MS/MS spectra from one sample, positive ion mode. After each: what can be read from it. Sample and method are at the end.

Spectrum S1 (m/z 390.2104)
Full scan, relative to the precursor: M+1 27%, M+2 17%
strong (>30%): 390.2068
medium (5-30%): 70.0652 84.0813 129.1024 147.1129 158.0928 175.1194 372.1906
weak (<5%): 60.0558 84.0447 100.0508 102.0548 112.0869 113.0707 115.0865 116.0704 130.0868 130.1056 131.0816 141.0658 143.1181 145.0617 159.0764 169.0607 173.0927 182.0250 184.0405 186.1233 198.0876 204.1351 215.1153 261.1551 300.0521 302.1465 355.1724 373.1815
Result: Candidate ion formulas, none certain: C14H28N7O6+ (score 0.20, explains 78%). Mass differences fit H2O + NH3 to 355.1724. Low-mass fragments fit 173.0927 C7H13N2O3+, 169.0607 C7H9N2O3+, 159.0764 C6H11N2O3+, 158.0928 C6H12N3O2+, 147.1129 C6H15N2O2+, 143.1181 C7H15N2O+, 141.0658 C6H9N2O2+, 131.0816 C5H11N2O2+, 130.0868 C6H12NO2+, 129.1024 C6H13N2O+, 116.0704 C5H10NO2+, 115.0865 C5H11N2O+, 113.0707 C5H9N2O+, 112.0869 C5H10N3+, 102.0548 C4H8NO2+, 100.0508 C3H6N3O+, 84.0813 C5H10N+, 84.0447 C4H6NO+, 70.0652 C4H8N+. Observed at 605 s. CE 30.

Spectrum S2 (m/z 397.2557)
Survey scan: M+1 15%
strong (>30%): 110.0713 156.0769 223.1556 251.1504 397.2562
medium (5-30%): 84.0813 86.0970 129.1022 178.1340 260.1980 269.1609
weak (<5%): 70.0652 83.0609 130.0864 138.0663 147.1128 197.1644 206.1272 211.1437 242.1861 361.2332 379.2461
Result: Tentatively CCC(C)C(NC(=O)C(CCCCN)NC(=O)C(N)Cc1cnc[nH]1)C(=O)O or a related isomer (C18H32N6O4, [M+H]+). Class: Polypeptides. Observed at 586 s. CE 30.
Peaks: 397.2562 C18H33N6O4+ precursor; 379.2461 C18H31N6O3+ loss of H2O; 269.1609 C12H21N4O3+ loss of C6H12N2O; 260.1980 C12H26N3O3+ loss of C6H7N3O; 251.1504 C12H19N4O2+ loss of C6H14N2O2; 223.1556 C11H19N4O+ loss of C7H14N2O3; 178.1340 C10H16N3+; 156.0769 C6H10N3O2+; 147.1128 C6H15N2O2+; 138.0663 C6H8N3O+; 130.0864 C6H12NO2+; 129.1022 C6H13N2O+; 110.0713 C5H8N3+; 86.0970 C5H12N+; 84.0813 C5H10N+

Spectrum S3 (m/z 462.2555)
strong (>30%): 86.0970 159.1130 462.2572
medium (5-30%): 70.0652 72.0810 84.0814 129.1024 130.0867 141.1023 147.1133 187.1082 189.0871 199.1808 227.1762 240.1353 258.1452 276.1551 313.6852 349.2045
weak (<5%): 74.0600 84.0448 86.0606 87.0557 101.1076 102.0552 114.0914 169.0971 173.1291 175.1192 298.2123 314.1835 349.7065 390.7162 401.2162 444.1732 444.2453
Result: Low-mass fragments fit 173.1291 C8H17N2O2+, 169.0971 C8H13N2O2+, 159.1130 C7H15N2O2+, 147.1133 C6H15N2O2+, 141.1023 C7H13N2O+, 130.0867 C6H12NO2+, 129.1024 C6H13N2O+, 102.0552 C4H8NO2+, 87.0557 C3H7N2O+, 86.0606 C4H8NO+, 84.0448 C4H6NO+, 74.0600 C3H8NO+, 72.0810 C4H10N+, 70.0652 C4H8N+. The spectrum may be mixed. Observed at 580 s. CE 30.

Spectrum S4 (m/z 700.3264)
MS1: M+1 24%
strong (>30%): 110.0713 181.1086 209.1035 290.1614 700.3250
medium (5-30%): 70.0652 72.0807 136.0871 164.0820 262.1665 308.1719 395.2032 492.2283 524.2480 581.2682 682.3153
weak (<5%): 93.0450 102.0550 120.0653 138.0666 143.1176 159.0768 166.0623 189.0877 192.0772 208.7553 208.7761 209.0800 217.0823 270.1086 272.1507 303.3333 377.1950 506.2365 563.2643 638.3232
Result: Candidate ion formulas, none certain: C37H43FN7O6+ (score 0.43, explains 100%); C34H44F2N7O7+ (score 0.43, explains 100%); C28H46N9O12+ (score 0.11, explains 100%). Mass differences fit H2O to 682.3153. Low-mass fragments fit 138.0666 C6H8N3O+, 136.0871 C7H10N3+, 110.0713 C5H8N3+, 72.0807 C4H10N+, 70.0652 C4H8N+. Observed at 580 s. CE 30.

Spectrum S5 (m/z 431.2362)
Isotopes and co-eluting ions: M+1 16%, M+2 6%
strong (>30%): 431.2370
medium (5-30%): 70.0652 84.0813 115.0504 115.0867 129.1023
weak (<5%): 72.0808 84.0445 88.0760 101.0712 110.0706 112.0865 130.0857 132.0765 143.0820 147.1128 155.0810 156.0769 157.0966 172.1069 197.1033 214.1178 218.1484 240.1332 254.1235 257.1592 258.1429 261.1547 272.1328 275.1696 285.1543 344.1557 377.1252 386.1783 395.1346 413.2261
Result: Ion formula probably C16H31N8O6+. This spectrum alone may not be enough to confirm it. Observed at 580 s. CE 30.
Peaks: 431.2370 C16H31N8O6+ precursor; 413.2261 C16H29N8O5+ loss of H2O; 386.1783 C14H24N7O6+ loss of C2H7N; 344.1557 C11H20N8O5+•; 285.1543 C10H19N7O3+•; 258.1429 C9H18N6O3+•; 257.1592 C9H19N7O2+•; 254.1235 C8H14N8O2+•; 214.1178 C7H14N6O2+•; 197.1033 C8H13N4O2+; 157.0966 C7H13N2O2+; 156.0769 C6H10N3O2+; 155.0810 C7H11N2O2+; 147.1128 C6H15N2O2+; 143.0820 C6H11N2O2+; 132.0765 C4H10N3O2+; 130.0857 C6H12NO2+; 129.1023 C6H13N2O+; 115.0867 C5H11N2O+; 115.0504 C4H7N2O2+; 112.0865 C5H10N3+; 110.0706 C5H8N3+; 101.0712 C4H9N2O+; 88.0760 C4H10NO+; 84.0813 C5H10N+; 84.0445 C4H6NO+; 72.0808 C4H10N+; 70.0652 C4H8N+

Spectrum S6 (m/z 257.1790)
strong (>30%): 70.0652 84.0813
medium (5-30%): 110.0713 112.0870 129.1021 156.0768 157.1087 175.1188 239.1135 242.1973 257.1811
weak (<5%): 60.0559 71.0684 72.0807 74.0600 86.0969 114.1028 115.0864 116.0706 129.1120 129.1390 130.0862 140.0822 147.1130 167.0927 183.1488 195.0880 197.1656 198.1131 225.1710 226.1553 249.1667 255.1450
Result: Low-mass fragments fit 112.0870 C5H10N3+, 110.0713 C5H8N3+, 84.0813 C5H10N+, 70.0652 C4H8N+. Observed at 586 s. CE 30.

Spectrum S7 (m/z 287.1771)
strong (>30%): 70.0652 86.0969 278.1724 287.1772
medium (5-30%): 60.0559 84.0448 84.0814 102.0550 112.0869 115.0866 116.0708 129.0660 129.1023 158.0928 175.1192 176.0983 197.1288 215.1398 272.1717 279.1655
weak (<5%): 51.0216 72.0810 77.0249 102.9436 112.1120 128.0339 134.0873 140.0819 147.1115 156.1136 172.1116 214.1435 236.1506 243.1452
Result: Low-mass fragments fit 129.1023 C6H13N2O+, 129.0660 C5H9N2O2+, 116.0708 C5H10NO2+, 115.0866 C5H11N2O+, 112.1120 C7H14N+, 102.0550 C4H8NO2+, 86.0969 C5H12N+, 84.0448 C4H6NO+, 72.0810 C4H10N+, 70.0652 C4H8N+. Observed at 616 s. CE 30.

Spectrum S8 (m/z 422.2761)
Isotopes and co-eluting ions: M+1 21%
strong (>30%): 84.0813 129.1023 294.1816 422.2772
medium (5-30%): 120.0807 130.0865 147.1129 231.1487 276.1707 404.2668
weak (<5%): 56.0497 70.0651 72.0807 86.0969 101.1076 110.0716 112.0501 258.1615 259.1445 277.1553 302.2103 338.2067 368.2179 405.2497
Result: Tentatively lysylphenylalanyllysine, NCCCCC(N)C(=O)NC(Cc1ccccc1)C(=O)NC(CCCCN)C(=O)O or a related isomer (C21H35N5O4, [M+H]+). Observed at 591 s. CE 30.
Peaks: 422.2772 C21H36N5O4+ precursor; 404.2668 C21H34N5O3+ loss of H2O; 294.1816 C15H24N3O3+ loss of C6H12N2O; 276.1707 C15H22N3O2+ loss of C6H14N2O2; 259.1445 C15H19N2O2+ loss of C6H17N3O2; 231.1487 C14H19N2O+ loss of C7H17N3O3; 147.1129 C6H15N2O2+; 130.0865 C6H12NO2+; 129.1023 C6H13N2O+; 120.0807 C8H10N+; 101.1076 C5H13N2+; 84.0813 C5H10N+; 70.0651 C4H8N+
Possible structures for C21H35N5O4 [M+H]+ (probability): lysylphenylalanyllysine, NCCCCC(N)C(=O)NC(Cc1ccccc1)C(=O)NC(CCCCN)C(=O)O 54%; CC(C(=O)NC(CCCCN)C(=O)O)N(C(=O)C(N)CCCCN)c1ccccc1 5%; something else 41%

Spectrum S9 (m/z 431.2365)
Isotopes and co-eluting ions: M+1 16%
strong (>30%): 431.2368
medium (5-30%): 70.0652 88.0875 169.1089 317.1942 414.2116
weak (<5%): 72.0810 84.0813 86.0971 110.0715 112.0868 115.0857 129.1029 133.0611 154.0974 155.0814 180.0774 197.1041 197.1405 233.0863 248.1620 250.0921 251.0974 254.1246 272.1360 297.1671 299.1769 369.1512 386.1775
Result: Ion formula probably C16H31N8O6+. This spectrum alone may not be enough to confirm it. Observed at 604 s. CE 30.
Peaks: 431.2368 C16H31N8O6+ precursor; 317.1942 C12H25N6O4+ loss of C4H6N2O2; 297.1671 C12H21N6O3+ loss of C4H10N2O3; 272.1360 C10H18N5O4+ loss of C6H13N3O2; 254.1246 C10H16N5O3+ loss of C6H15N3O3; 248.1620 C11H18N7+ loss of C5H13NO6; 197.1405 C9H17N4O+; 197.1041 C8H13N4O2+; 180.0774 C8H10N3O2+; 169.1089 C7H13N4O+; 155.0814 C7H11N2O2+; 154.0974 C7H12N3O+; 133.0611 C4H9N2O3+; 129.1029 C6H13N2O+; 112.0868 C5H10N3+; 110.0715 C5H8N3+; 88.0875 C3H10N3+; 86.0971 C5H12N+; 84.0813 C5H10N+; 72.0810 C4H10N+; 70.0652 C4H8N+

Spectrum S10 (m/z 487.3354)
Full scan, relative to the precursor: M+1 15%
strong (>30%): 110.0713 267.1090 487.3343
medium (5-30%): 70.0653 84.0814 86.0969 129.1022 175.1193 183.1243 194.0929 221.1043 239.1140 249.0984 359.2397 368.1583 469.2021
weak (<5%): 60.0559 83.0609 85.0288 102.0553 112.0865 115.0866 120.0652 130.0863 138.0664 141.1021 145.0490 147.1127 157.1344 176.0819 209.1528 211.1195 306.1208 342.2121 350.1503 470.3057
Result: Low-mass fragments fit 147.1127 C6H15N2O2+, 141.1021 C7H13N2O+, 129.1022 C6H13N2O+, 110.0713 C5H8N3+, 86.0969 C5H12N+, 85.0288 C4H5O2+, 70.0653 C4H8N+. Observed at 605 s. CE 30.

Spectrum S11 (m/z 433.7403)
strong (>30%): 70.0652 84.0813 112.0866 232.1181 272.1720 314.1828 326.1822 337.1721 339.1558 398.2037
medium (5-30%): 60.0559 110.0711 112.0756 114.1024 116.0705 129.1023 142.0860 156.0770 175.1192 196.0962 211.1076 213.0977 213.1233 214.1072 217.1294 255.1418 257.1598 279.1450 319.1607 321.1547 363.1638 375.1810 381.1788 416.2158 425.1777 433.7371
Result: Low-mass fragments fit 156.0770 C6H10N3O2+, 142.0860 C7H12NO2+, 129.1023 C6H13N2O+, 116.0705 C5H10NO2+, 114.1024 C5H12N3+, 112.0866 C5H10N3+, 112.0756 C6H10NO+, 110.0711 C5H8N3+, 84.0813 C5H10N+, 70.0652 C4H8N+. The spectrum may be mixed. Observed at 595 s. CE 30.

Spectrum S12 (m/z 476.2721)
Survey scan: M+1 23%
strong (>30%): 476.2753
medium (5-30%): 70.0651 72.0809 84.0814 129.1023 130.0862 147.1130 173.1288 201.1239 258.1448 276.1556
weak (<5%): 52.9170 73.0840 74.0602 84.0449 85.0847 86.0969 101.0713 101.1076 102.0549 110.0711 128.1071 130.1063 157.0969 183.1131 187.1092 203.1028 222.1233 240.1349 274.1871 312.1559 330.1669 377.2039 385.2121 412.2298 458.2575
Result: Low-mass fragments fit 173.1288 C8H17N2O2+, 157.0969 C7H13N2O2+, 147.1130 C6H15N2O2+, 130.0862 C6H12NO2+, 129.1023 C6H13N2O+, 128.1071 C7H14NO+, 110.0711 C5H8N3+, 102.0549 C4H8NO2+, 101.1076 C5H13N2+, 101.0713 C4H9N2O+, 86.0969 C5H12N+, 84.0449 C4H6NO+, 74.0602 C3H8NO+, 72.0809 C4H10N+, 70.0651 C4H8N+. Observed at 577 s. CE 30.

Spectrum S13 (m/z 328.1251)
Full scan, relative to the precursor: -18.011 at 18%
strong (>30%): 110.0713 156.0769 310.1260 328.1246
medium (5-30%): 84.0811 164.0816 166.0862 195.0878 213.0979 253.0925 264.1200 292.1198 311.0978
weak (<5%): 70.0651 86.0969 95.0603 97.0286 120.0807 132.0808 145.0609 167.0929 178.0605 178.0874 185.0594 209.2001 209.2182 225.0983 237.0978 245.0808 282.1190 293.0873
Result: Tentatively NC(CC(=O)O)C(=O)NCC(=O)NC(Cc1cnc[nH]1)C(=O)O or a related isomer (C12H17N5O6, [M+H]+). Class: Polypeptides. Observed at 614 s. CE 30.
Peaks: 328.1246 C12H18N5O6+ precursor; 253.0925 C10H13N4O4+ loss of C2H5NO2; 213.0979 C8H13N4O3+ loss of C4H5NO3; 195.0878 C8H11N4O2+ loss of C4H7NO4; 166.0862 C9H12NO2+ loss of C3H6N4O4; 164.0816 C8H10N3O+ loss of C4H8N2O5; 156.0769 C6H10N3O2+ loss of C6H8N2O4; 132.0808 C9H10N+ loss of C3H8N4O6; 120.0807 C8H10N+; 110.0713 C5H8N3+; 84.0811 C5H10N+
Possible structures for C12H17N5O6 [M+H]+ (probability): NC(CC(=O)O)C(=O)NCC(=O)NC(Cc1cnc[nH]1)C(=O)O 69%; something else 31%

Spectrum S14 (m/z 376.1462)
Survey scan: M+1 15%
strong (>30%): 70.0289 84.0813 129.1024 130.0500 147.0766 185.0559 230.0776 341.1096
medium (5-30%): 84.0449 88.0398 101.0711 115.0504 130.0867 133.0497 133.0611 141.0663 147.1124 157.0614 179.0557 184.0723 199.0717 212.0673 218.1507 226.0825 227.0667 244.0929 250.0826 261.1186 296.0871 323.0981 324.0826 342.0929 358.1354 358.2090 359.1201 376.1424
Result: Tentatively Asp-Asn-Gln, NC(=O)CCC(NC(=O)C(CC(N)=O)NC(=O)C(N)CC(=O)O)C(=O)O or a related isomer (C13H21N5O8, [M+H]+). Observed at 596 s. CE 30.
Peaks: 376.1424 C13H22N5O8+ precursor; 359.1201 C13H19N4O8+ loss of NH3; 358.1354 C13H20N5O7+ loss of H2O; 341.1096 C13H17N4O7+ loss of H2O + NH3; 323.0981 C13H15N4O6+ loss of 2 H2O + NH3; 296.0871 C12H14N3O6+ loss of CH8N2O2; 250.0826 C11H12N3O4+ loss of C2H10N2O4; 244.0929 C9H14N3O5+ loss of C4H8N2O3; 230.0776 C8H12N3O5+ loss of C5H10N2O3; 227.0667 C9H11N2O5+ loss of C4H11N3O3; 226.0825 C9H12N3O4+ loss of C4H10N2O4; 218.1507 C9H20N3O3+ loss of C4H2N2O5; 212.0673 C8H10N3O4+ loss of C5H12N2O4; 199.0717 C8H11N2O4+ loss of C5H11N3O4; 185.0559 C7H9N2O4+ loss of C6H13N3O4; 184.0723 C7H10N3O3+ loss of C6H12N2O5; 157.0614 C6H9N2O3+; 147.1124 C6H15N2O2+; 147.0766 C5H11N2O3+; 141.0663 C6H9N2O2+; 133.0611 C4H9N2O3+; 133.0497 C5H9O4+; 130.0867 C6H12NO2+; 130.0500 C5H8NO3+; 129.1024 C6H13N2O+; 115.0504 C4H7N2O2+; 101.0711 C4H9N2O+; 88.0398 C3H6NO2+; 84.0813 C5H10N+; 84.0449 C4H6NO+; 70.0289 C3H4NO+
Possible structures for C13H21N5O8 [M+H]+ (probability): Asp-Asn-Gln, NC(=O)CCC(NC(=O)C(CC(N)=O)NC(=O)C(N)CC(=O)O)C(=O)O 32%; something else 68%

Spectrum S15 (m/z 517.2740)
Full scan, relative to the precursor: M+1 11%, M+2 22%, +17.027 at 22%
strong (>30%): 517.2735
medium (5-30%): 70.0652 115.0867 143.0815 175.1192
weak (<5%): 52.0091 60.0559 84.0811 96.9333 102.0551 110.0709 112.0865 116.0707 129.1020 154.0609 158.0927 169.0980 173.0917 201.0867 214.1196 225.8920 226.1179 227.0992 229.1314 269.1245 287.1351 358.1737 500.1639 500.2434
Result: Low-mass fragments fit 158.0927 C6H12N3O2+, 154.0609 C6H8N3O2+, 143.0815 C6H11N2O2+, 129.1020 C6H13N2O+, 116.0707 C5H10NO2+, 115.0867 C5H11N2O+, 102.0551 C4H8NO2+, 84.0811 C5H10N+, 70.0652 C4H8N+. Observed at 584 s. CE 30.

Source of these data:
Instrument: Thermo Q Exactive HF hybrid Orbitrap
Run type: pooled QC
Run details: material: Feces; chromatography: HILIC; XBridge BEH Amide (100 x 2.1mm,2.5um)
Study: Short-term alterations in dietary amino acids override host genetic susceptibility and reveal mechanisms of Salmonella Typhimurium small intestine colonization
